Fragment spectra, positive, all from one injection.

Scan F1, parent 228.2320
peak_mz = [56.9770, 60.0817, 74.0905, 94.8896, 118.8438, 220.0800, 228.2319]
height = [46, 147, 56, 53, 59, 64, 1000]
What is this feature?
Likely formula C14H29NO ([M+H]+, ion C14H30NO+). tR 25.0 min.

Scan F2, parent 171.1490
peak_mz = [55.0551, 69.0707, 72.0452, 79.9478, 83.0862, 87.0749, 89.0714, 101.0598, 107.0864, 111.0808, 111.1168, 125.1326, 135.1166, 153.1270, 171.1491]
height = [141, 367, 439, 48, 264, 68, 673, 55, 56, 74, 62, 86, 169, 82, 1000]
ann = ["C4H7+", "C5H9+", "C3H6NO+", "", "C6H11+", "", "C3H9N2O+", "", "C8H11+", "C7H11O+", "C8H15+", "", "", "", "C9H19N2O+ (precursor)"]
What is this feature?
Tentatively 3-Cyclohexyl-1,1-dimethylurea, CN(C)C(=O)NC1CCCCC1 (C9H18N2O, [M+H]+). tR 24.9 min.
Ranked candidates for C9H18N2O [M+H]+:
- 3-Cyclohexyl-1,1-dimethylurea, CN(C)C(=O)NC1CCCCC1: 0.60
- other: 0.40

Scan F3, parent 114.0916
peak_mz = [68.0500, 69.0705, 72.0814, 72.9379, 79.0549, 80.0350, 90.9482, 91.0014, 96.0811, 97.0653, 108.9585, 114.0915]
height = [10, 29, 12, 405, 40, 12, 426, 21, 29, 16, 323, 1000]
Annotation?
Tentative composition C6H12NO+. Much of the strong signal is not assigned to this ion. tR 24.9 min.

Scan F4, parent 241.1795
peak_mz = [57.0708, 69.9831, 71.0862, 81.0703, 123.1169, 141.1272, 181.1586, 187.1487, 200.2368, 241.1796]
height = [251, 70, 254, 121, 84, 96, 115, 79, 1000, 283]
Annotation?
Tentative composition C14H25O3+. This spectrum alone may not be enough to confirm it. tR 25.1 min.

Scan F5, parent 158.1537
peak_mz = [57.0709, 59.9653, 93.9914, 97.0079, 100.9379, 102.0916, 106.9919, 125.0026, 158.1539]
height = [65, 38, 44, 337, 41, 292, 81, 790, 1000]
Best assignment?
Likely formula C9H19NO ([M+H]+, ion C9H20NO+). tR 25.1 min.

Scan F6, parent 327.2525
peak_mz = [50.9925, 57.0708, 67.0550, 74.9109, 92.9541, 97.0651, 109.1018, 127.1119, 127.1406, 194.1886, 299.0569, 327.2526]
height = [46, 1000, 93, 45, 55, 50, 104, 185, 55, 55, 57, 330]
ann = ["", "C4H9+", "C5H7+", "", "", "C6H9O+", "C8H13+", "C8H15O+", "", "", "", "C19H35O4+ (precursor)"]
Best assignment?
Tentative composition C19H35O4+. tR 25.0 min.

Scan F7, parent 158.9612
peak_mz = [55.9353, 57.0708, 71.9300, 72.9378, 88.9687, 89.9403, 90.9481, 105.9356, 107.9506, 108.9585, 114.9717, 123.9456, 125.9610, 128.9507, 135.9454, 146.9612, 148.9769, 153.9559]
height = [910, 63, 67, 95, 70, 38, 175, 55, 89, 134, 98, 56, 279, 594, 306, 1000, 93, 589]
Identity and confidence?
Likely inorganic or metal-containing ion. tR 25.0 min.

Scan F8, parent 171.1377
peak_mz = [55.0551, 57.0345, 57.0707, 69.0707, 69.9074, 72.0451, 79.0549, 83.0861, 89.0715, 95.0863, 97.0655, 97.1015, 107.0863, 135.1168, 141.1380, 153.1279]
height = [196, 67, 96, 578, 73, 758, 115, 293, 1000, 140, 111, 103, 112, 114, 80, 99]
ann = ["C4H7+", "C3H5O+", "C4H9+", "C5H9+", "", "", "C6H7+", "C6H11+", "", "C7H11+", "C6H9O+", "C7H13+", "C8H11+", "C10H15+", "", "C10H17O+"]
Identity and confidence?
Likely formula C10H18O2 ([M+H]+, ion C10H19O2+). tR 24.9 min.
Ranked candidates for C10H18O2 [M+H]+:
- 3-hexenyl butyrate, CCC=CCCOC(=O)CCC: 0.24
- delta-Decalactone, CCCCCC1CCCC(=O)O1: 0.10
- Citronellic acid, CC(C)=CCCC(C)CC(=O)O: 0.06
- 3Z-Hexenyl isobutyrate, CCC=CCCOC(=O)C(C)C: 0.04
- other: 0.56

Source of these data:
Acquired on: Q Exactive
Method: iterative inclusion list acquisition
Material: sewage sludge
Title: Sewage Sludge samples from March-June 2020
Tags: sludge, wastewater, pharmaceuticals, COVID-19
